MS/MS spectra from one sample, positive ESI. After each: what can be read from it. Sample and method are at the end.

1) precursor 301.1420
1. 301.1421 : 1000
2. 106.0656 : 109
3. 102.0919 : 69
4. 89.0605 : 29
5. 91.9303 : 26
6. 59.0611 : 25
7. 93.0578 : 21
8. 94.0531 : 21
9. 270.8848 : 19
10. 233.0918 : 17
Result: Small ions: 106.0656 C7H8N+, 89.0605 C4H9O2+, 59.0611 C2H7N2+. Retention 52 s.

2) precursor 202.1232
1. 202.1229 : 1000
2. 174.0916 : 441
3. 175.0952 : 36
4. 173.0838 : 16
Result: [M+H]+ of C13H15NO; best candidate, uncertain: 6-ethoxy-2,4-dimethylquinoline, CCOc1ccc2nc(C)cc(C)c2c1. Retention 52 s.
Peak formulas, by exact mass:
  m/z 202.1229 C13H16NO+ precursor
  m/z 174.0916 C11H12NO+
Chance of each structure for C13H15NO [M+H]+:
  6-ethoxy-2,4-dimethylquinoline, CCOc1ccc2nc(C)cc(C)c2c1, p=66%
  not listed, p=34%

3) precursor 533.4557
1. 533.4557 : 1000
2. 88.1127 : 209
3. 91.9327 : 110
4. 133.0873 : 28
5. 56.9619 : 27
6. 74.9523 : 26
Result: Ion formula C32H62NaO4+; adduct and structure open. This ion alone may not settle the call. Retention 55 s.

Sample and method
Organism or sample type: Homo sapiens
MS platform: Q-Exactive
Preparation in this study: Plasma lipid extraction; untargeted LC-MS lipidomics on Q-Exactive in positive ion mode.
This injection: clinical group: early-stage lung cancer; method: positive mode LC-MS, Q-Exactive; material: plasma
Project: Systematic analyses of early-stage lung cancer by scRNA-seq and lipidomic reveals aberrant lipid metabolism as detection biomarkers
